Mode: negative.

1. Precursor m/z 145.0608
63.0120=16 | 73.0544=18 | 127.0506=100 <C5H7N2O2- loss of H2O> | 128.0342=32 <C5H6NO3- loss of NH3> | 145.0608=78 <C5H9N2O3- precursor>
Annotation: C5H9N2O3-; most likely C5H10N2O3 as [M-H]-. No structure assigned. Estimated probability 0.88. Eluted at 9.0 min. Energy setting: 30.
Chance of each structure for C5H10N2O3 [M-H]-: Glutamine, NC(=O)CCC(N)C(=O)O, p=0.47; Isoglutamine, NC(=O)C(N)CCC(=O)O, p=0.04; none of these, p=0.49

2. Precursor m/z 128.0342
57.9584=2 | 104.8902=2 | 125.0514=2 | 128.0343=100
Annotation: Best ion formula, uncertain: C5H6NO3-. A better scan would help confirm this. Eluted at 9.0 min. Energy setting: 30.

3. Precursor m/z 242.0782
96.0079=100 <C4H2NO2- loss of C5H10N2O3> | 113.0345=74 <C4H5N2O2- (piece *NC(CC#N)C(=O)O)> | 127.0502=46 <C5H7N2O2- loss of C4H5NO3> | 127.0864=9 <C6H11N2O- loss of C3HNO4> | 128.0342=60 <C5H6NO3- (piece *C(=O)CCC(N)C(=O)O)> | 145.0609=22 <C5H9N2O3- loss of C4H3NO2> | 153.0660=5 <C7H9N2O2- loss of C2H3NO3> | 171.0767=22 <C7H11N2O3- loss of C2HNO2> | 179.0453=5 <C8H7N2O3- loss of CH5NO2> | 206.0565=19 <C9H8N3O3- loss of 2 H2O> | 224.0674=30 <C9H10N3O4- loss of H2O> | 242.0783=14 <C9H12N3O5- precursor>
Annotation: [M-H]- of C9H13N3O5, probably gamma-Glutamyl-beta-cyanoalanine, N#CCC(NC(=O)CCC(N)C(=O)O)C(=O)O. Class: Carboxylic acids and derivatives. Estimated probability 0.81. Eluted at 9.0 min. Energy setting: 30.
Chance of each structure for C9H13N3O5 [M-H]-: gamma-Glutamyl-beta-cyanoalanine, N#CCC(NC(=O)CCC(N)C(=O)O)C(=O)O, p=0.81; none of these, p=0.19

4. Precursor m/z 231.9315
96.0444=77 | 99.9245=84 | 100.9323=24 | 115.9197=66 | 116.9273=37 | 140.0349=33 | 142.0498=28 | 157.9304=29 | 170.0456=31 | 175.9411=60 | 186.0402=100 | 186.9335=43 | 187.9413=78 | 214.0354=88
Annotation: Likely inorganic or metal-containing ion. A better scan would help confirm this. Estimated probability 0.78. Eluted at 9.0 min. Energy setting: 30.

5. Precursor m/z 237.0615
87.0075=100 <C3H3O3- loss of C5H10O5> | 129.0183=19 <C5H5O4- loss of C3H8O4> | 237.0618=4 <C8H13O8- precursor>
Annotation: [M-H]- of C8H14O8; best candidate, uncertain: O=C(O)C(=O)CC(O)C(O)C(O)C(O)CO. Estimated probability 0.52. Eluted at 8.9 min. Energy setting: 30.
Chance of each structure for C8H14O8 [M-H]-: O=C(O)C(=O)CC(O)C(O)C(O)C(O)CO, p=0.52; 3-Deoxy-manno-oct-2-ulosonic acid, O=C(O)C1(O)CC(O)C(O)C(C(O)CO)O1, p=0.26; none of these, p=0.22

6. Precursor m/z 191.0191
59.0126=7 <C2H3O2- loss of C4H4O5> | 72.9919=14 <C2HO3- loss of C4H6O4> | 73.0282=9 <C3H5O2- loss of C3H2O5> | 85.0283=37 <C4H5O2- loss of C2H2O5> | 87.0075=11 <C3H3O3- loss of C3H4O4> | 111.0076=100 <C5H3O3- loss of CH4O4> | 117.0182=23 <C4H5O4- loss of C2H2O3> | 129.0182=15 <C5H5O4- loss of CH2O3> | 154.9978=19 | 173.0084=34 <C6H5O6- loss of H2O> | 191.0190=27 <C6H7O7- precursor>
Annotation: Likely Citric acid, O=C(O)CC(O)(CC(=O)O)C(=O)O or a close isomer (C6H8O7, [M-H]-). Class: Carboxylic acids and derivatives. Estimated probability 0.78. Eluted at 8.9 min. Energy setting: 30.
Chance of each structure for C6H8O7 [M-H]-: Citric acid, O=C(O)CC(O)(CC(=O)O)C(=O)O, p=0.44; none of these, p=0.56

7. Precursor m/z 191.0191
57.0332=16 <C3H5O- loss of C3H2O6> | 59.0125=14 <C2H3O2- loss of C4H4O5> | 71.0125=12 <C3H3O2- loss of C3H4O5> | 72.9918=13 <C2HO3- loss of C4H6O4> | 73.0282=11 <C3H5O2- loss of C3H2O5> | 85.0282=45 <C4H5O2- loss of C2H2O5> | 87.0075=26 <C3H3O3- loss of C3H4O4> | 99.0075=14 <C4H3O3- loss of C2H4O4> | 111.0076=100 <C5H3O3- loss of CH4O4> | 117.0182=23 <C4H5O4- loss of C2H2O3> | 129.0183=41 <C5H5O4- loss of CH2O3> | 154.9977=19 | 173.0084=31 <C6H5O6- loss of H2O> | 191.0191=29 <C6H7O7- precursor>
Annotation: Likely Citric acid, O=C(O)CC(O)(CC(=O)O)C(=O)O or a close isomer (C6H8O7, [M-H]-). Class: Carboxylic acids and derivatives. Estimated probability 0.78. Eluted at 8.9 min. Energy setting: 30.
Chance of each structure for C6H8O7 [M-H]-: Citric acid, O=C(O)CC(O)(CC(=O)O)C(=O)O, p=0.44; none of these, p=0.56

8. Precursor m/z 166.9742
78.9578=100 <O3P- loss of C3H4O3>
Annotation: C3H4O6P-; most likely C3H5O6P as [M-H]-. No structure assigned. A better scan would help confirm this. Estimated probability 0.79. Eluted at 9.0 min. Energy setting: 30.
Chance of each structure for C3H5O6P [M-H]-: Phosphoenolpyruvate, C=C(OP(=O)(O)O)C(=O)O, p=0.13; Phosphonopyruvate, O=C(O)C(=O)CP(=O)(O)O, p=0.03; phosphono 2-hydroxyprop-2-enoate, C=C(O)C(=O)OP(=O)(O)O, p=0.03; 3-phosphonooxyprop-2-enoic acid, O=C(O)C=COP(=O)(O)O, p=0.03; none of these, p=0.78

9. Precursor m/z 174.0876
114.0186=12 <C4H4NO3- loss of C2H8N2> | 131.0816=100 <C5H11N2O2- loss of HNCO>
Annotation: [M-H]- of C6H13N3O3, probably Citrulline, NC(=O)NCCCC(N)C(=O)O. Class: Carboxylic acids and derivatives. Estimated probability 0.78. Eluted at 8.8 min. Energy setting: 30.
Chance of each structure for C6H13N3O3 [M-H]-: Citrulline, NC(=O)NCCCC(N)C(=O)O, p=0.78; none of these, p=0.22

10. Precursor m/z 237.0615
87.0075=100 <C3H3O3- loss of C5H10O5> | 129.0182=21 <C5H5O4- loss of C3H8O4> | 237.0620=6 <C8H13O8- precursor>
Annotation: [M-H]- of C8H14O8; best candidate, uncertain: O=C(O)C(=O)CC(O)C(O)C(O)C(O)CO. Estimated probability 0.52. Eluted at 8.8 min. Energy setting: 30.
Chance of each structure for C8H14O8 [M-H]-: O=C(O)C(=O)CC(O)C(O)C(O)C(O)CO, p=0.52; 3-Deoxy-manno-oct-2-ulosonic acid, O=C(O)C1(O)CC(O)C(O)C(C(O)CO)O1, p=0.26; none of these, p=0.22

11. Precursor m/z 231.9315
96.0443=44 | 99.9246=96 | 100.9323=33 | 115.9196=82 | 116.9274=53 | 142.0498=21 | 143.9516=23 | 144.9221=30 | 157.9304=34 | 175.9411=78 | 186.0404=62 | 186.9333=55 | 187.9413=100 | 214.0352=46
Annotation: Likely inorganic or metal-containing ion. Estimated probability 0.80. Eluted at 8.8 min. Energy setting: 30.

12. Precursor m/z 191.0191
59.0125=32 <C2H3O2- loss of C4H4O5> | 72.9918=11 <C2HO3- loss of C4H6O4> | 73.0282=9 <C3H5O2- loss of C3H2O5> | 85.0282=30 <C4H5O2- loss of C2H2O5> | 87.0075=15 <C3H3O3- loss of C3H4O4> | 111.0076=100 <C5H3O3- loss of CH4O4> | 117.0182=18 <C4H5O4- loss of C2H2O3> | 129.0182=16 <C5H5O4- loss of CH2O3> | 131.0339=6 | 154.9977=17 | 173.0084=31 <C6H5O6- loss of H2O> | 191.0193=28 <C6H7O7- precursor>
Annotation: Likely Citric acid, O=C(O)CC(O)(CC(=O)O)C(=O)O or a close isomer (C6H8O7, [M-H]-). Class: Carboxylic acids and derivatives. Estimated probability 0.78. Eluted at 8.7 min. Energy setting: 30.
Chance of each structure for C6H8O7 [M-H]-: Citric acid, O=C(O)CC(O)(CC(=O)O)C(=O)O, p=0.44; none of these, p=0.56

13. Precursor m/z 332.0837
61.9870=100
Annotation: The ion is C9H18NO12-. A better scan would help confirm this. Estimated probability 0.95. Eluted at 8.9 min. Energy setting: 30.

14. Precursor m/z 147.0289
57.0333=22 <C3H5O- loss of C2H2O4> | 59.0126=44 <C2H3O2- loss of C3H4O3> | 61.9870=48 | 71.0123=20 <C3H3O2- loss of C2H4O3> | 72.9918=6 <C2HO3- loss of C3H6O2> | 75.0074=29 <C2H3O3- loss of C3H4O2> | 85.0282=66 <C4H5O2- loss of CH2O3> | 87.0076=95 <C3H3O3- loss of C2H4O2> | 99.0076=12 <C4H3O3- loss of CH4O2> | 102.0547=32 | 103.0583=100 | 129.0182=20 <C5H5O4- loss of H2O> | 129.0377=54 | 147.0293=48 <C5H7O5- precursor>
Annotation: The ion is C5H7O5-. A better scan would help confirm this. Estimated probability 0.95. Eluted at 8.8 min. Energy setting: 30.

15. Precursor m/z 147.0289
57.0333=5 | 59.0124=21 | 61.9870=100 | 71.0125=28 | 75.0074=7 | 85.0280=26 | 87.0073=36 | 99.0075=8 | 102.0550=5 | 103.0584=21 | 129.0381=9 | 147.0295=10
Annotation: The ion is C5H7O5-. The spectrum may be mixed. Eluted at 8.9 min. Energy setting: 30.

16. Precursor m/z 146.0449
102.0549=100 <C4H8NO2- loss of CO2> | 128.0343=44 <C5H6NO3- loss of H2O> | 146.0451=26 <C5H8NO4- precursor>
Annotation: The ion is C5H8NO4-. A better scan would help confirm this. Estimated probability 0.97. Eluted at 8.8 min. Energy setting: 30.

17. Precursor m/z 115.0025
52.0360=6 | 53.9179=6 | 71.0125=100 <C3H3O2- loss of CO2> | 115.0025=8 <C4H3O4- precursor>
Annotation: C4H3O4-; most likely C4H4O4 as [M-H]-. No structure assigned. A better scan would help confirm this. Estimated probability 0.75. Eluted at 8.9 min. Energy setting: 30.
Chance of each structure for C4H4O4 [M-H]-: Fumaric acid, O=C(O)C=CC(=O)O, p=0.29; 3-hydroxy-4-oxobut-2-enoic acid, O=CC(O)=CC(=O)O, p=0.03; none of these, p=0.68

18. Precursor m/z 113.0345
52.0180=6 <C3H2N- loss of CH3NO2> | 72.0079=36 <C2H2NO2- loss of C2H3N> | 96.0079=100 <C4H2NO2- loss of NH3> | 113.0346=20 <C4H5N2O2- precursor>
Annotation: C4H5N2O2-; most likely C4H6N2O2 as [M-H]-. No structure assigned. Estimated probability 0.79. Eluted at 9.0 min. Energy setting: 30.
Chance of each structure for C4H6N2O2 [M-H]-: 3-Cyanoalanine, N#CCC(N)C(=O)O, p=0.14; muscimol, NCc1cc(=O)[nH]o1, p=0.09; 3-amino-5-hydroxy-3,4-dihydropyrrol-2-one, NC1CC(O)=NC1=O, p=0.07; 2,5-Diketopiperazine, OC1=NCC(O)=NC1, p=0.06; N#CCC(O)C(N)=O (in silico), p=0.03; none of these, p=0.61

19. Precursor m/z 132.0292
71.0125=16 <C3H3O2- loss of CH3NO2> | 88.0391=100 <C3H6NO2- loss of CO2> | 114.0182=5 <C4H4NO3- loss of H2O> | 115.0026=27 <C4H3O4- loss of NH3> | 132.0292=33 <C4H6NO4- precursor>
Annotation: [M-H]- of C4H7NO4; best candidate, uncertain: Aspartic acid, NC(CC(=O)O)C(=O)O. Class: Carboxylic acids and derivatives. Estimated probability 0.55. Eluted at 9.1 min. Energy setting: 30.
Chance of each structure for C4H7NO4 [M-H]-: Aspartic acid, NC(CC(=O)O)C(=O)O, p=0.55; none of these, p=0.45

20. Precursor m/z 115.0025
71.0125=100 <C3H3O2- loss of CO2> | 115.0027=16 <C4H3O4- precursor>
Annotation: C4H3O4-; most likely C4H4O4 as [M-H]-. No structure assigned. A better scan would help confirm this. Estimated probability 0.82. Eluted at 9.0 min. Energy setting: 30.
Chance of each structure for C4H4O4 [M-H]-: Fumaric acid, O=C(O)C=CC(=O)O, p=0.33; 3-hydroxy-4-oxobut-2-enoic acid, O=CC(O)=CC(=O)O, p=0.03; none of these, p=0.64

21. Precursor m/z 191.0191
59.0125=11 <C2H3O2- loss of C4H4O5> | 72.9918=13 <C2HO3- loss of C4H6O4> | 73.0282=10 <C3H5O2- loss of C3H2O5> | 85.0282=32 <C4H5O2- loss of C2H2O5> | 87.0075=10 <C3H3O3- loss of C3H4O4> | 111.0076=100 <C5H3O3- loss of CH4O4> | 117.0183=20 <C4H5O4- loss of C2H2O3> | 129.0182=17 <C5H5O4- loss of CH2O3> | 154.9977=19 | 173.0083=31 <C6H5O6- loss of H2O> | 191.0192=25 <C6H7O7- precursor>
Annotation: Likely Citric acid, O=C(O)CC(O)(CC(=O)O)C(=O)O or a close isomer (C6H8O7, [M-H]-). Class: Carboxylic acids and derivatives. Estimated probability 0.78. Eluted at 8.8 min. Energy setting: 30.
Chance of each structure for C6H8O7 [M-H]-: Citric acid, O=C(O)CC(O)(CC(=O)O)C(=O)O, p=0.44; none of these, p=0.56

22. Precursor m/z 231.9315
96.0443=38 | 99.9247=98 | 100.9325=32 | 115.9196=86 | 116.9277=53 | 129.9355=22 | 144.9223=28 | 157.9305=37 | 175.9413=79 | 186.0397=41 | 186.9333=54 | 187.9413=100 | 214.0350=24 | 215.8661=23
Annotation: Likely inorganic or metal-containing ion. Estimated probability 0.80. Eluted at 8.9 min. Energy setting: 30.

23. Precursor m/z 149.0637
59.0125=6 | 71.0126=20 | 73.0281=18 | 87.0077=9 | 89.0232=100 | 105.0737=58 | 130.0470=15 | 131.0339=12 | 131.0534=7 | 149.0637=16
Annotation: Mass differences fit CO2 to 105.0737. By mass alone: 73.0281 C3H5O2-, 59.0125 C2H3O2-. No confident formula. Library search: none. The spectrum may be mixed. Eluted at 8.7 min. Energy setting: 30.

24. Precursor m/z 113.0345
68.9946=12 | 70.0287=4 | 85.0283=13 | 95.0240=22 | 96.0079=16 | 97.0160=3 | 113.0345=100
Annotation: Mass differences fit NH3 to 96.0079, H2O to 95.0240, HNCO to 70.0287. By mass alone: 70.0287 C3H4NO-. No confident formula. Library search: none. Eluted at 8.8 min. Energy setting: 30.

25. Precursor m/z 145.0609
81.9234=13 | 84.0442=27 <C4H6NO- loss of CH3NO2> | 94.9704=15 | 101.0710=16 <C4H9N2O- loss of CO2> | 127.0501=100 <C5H7N2O2- loss of H2O> | 128.0343=52 <C5H6NO3- loss of NH3> | 134.9582=13 | 145.0611=92 <C5H9N2O3- precursor>
Annotation: C5H9N2O3-; most likely C5H10N2O3 as [M-H]-. No structure assigned. Estimated probability 0.88. Eluted at 9.0 min. Energy setting: 30.
Chance of each structure for C5H10N2O3 [M-H]-: Glutamine, NC(=O)CCC(N)C(=O)O, p=0.25; Ala-gly, CC(N)C(=O)NCC(=O)O, p=0.08; none of these, p=0.67

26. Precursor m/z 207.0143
55.0176=6 <C3H3O- loss of C3H4O7> | 57.0333=6 <C3H5O- loss of C3H2O7> | 59.0125=100 <C2H3O2- loss of C4H4O6> | 71.0126=4 <C3H3O2- loss of C3H4O6> | 75.0075=28 <C2H3O3- loss of C4H4O5> | 85.0283=16 <C4H5O2- loss of C2H2O6> | 89.0232=4 <C3H5O3- loss of C3H2O5> | 99.0076=8 <C4H3O3- loss of C2H4O5> | 117.0183=7 <C4H5O4- loss of C2H2O4> | 129.0183=35 <C5H5O4- loss of CH2O4> | 135.0289=49 <C4H7O5- loss of C2O3> | 147.0290=31 | 165.0398=8
Annotation: C6H7O8-; most likely C6H8O8 as [M-H]-. No structure assigned. Estimated probability 0.82. The spectrum may be mixed. Eluted at 9.0 min. Energy setting: 30.
Chance of each structure for C6H8O8 [M-H]-: 3,4-dihydroxy-2-oxalooxybutanoic acid, O=C(O)C(=O)OC(C(=O)O)C(O)CO, p=0.29; none of these, p=0.71

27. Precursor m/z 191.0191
59.0126=6 <C2H3O2- loss of C4H4O5> | 72.9918=12 <C2HO3- loss of C4H6O4> | 73.0282=9 <C3H5O2- loss of C3H2O5> | 85.0283=32 <C4H5O2- loss of C2H2O5> | 87.0075=9 <C3H3O3- loss of C3H4O4> | 111.0076=100 <C5H3O3- loss of CH4O4> | 117.0182=20 <C4H5O4- loss of C2H2O3> | 129.0183=15 <C5H5O4- loss of CH2O3> | 154.9977=18 | 173.0084=31 <C6H5O6- loss of H2O> | 191.0192=23 <C6H7O7- precursor>
Annotation: Likely Citric acid, O=C(O)CC(O)(CC(=O)O)C(=O)O or a close isomer (C6H8O7, [M-H]-). Class: Carboxylic acids and derivatives. Estimated probability 0.79. Eluted at 9.0 min. Energy setting: 30.
Chance of each structure for C6H8O7 [M-H]-: Citric acid, O=C(O)CC(O)(CC(=O)O)C(=O)O, p=0.45; none of these, p=0.55

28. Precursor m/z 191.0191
59.0125=7 <C2H3O2- loss of C4H4O5> | 72.9919=12 <C2HO3- loss of C4H6O4> | 73.0282=9 <C3H5O2- loss of C3H2O5> | 85.0283=32 <C4H5O2- loss of C2H2O5> | 87.0075=7 <C3H3O3- loss of C3H4O4> | 111.0076=100 <C5H3O3- loss of CH4O4> | 117.0182=21 <C4H5O4- loss of C2H2O3> | 129.0183=15 <C5H5O4- loss of CH2O3> | 154.9977=20 | 173.0084=31 <C6H5O6- loss of H2O> | 191.0192=23 <C6H7O7- precursor>
Annotation: Likely Citric acid, O=C(O)CC(O)(CC(=O)O)C(=O)O or a close isomer (C6H8O7, [M-H]-). Class: Carboxylic acids and derivatives. Estimated probability 0.78. Eluted at 9.0 min. Energy setting: 30.
Chance of each structure for C6H8O7 [M-H]-: Citric acid, O=C(O)CC(O)(CC(=O)O)C(=O)O, p=0.44; none of these, p=0.56

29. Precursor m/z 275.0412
85.0283=6 <C4H5O2- loss of C6H6O7> | 125.0231=6 <C6H5O3- loss of C4H6O6> | 129.0183=10 <C5H5O4- loss of C5H6O5> | 145.0610=10 | 151.0028=11 | 169.0135=6 <C7H5O5- loss of C3H6O4> | 178.9979=100 | 195.0294=7 <C9H7O5- loss of CH4O4> | 239.0200=7 | 275.0419=31
Annotation: Best ion formula, uncertain: C10H11O9-. Estimated probability 0.66. Eluted at 8.8 min. Energy setting: 30.

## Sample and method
Organism or sample type: Arabidopsis thaliana
MS platform: Thermo Q Exactive HF hybrid Orbitrap
Preparation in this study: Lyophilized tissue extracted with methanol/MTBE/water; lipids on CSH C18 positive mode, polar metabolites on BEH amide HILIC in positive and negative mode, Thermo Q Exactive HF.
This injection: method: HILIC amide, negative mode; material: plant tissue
Study: Arabidopsis Nit1 knockout metabolomics
Accession: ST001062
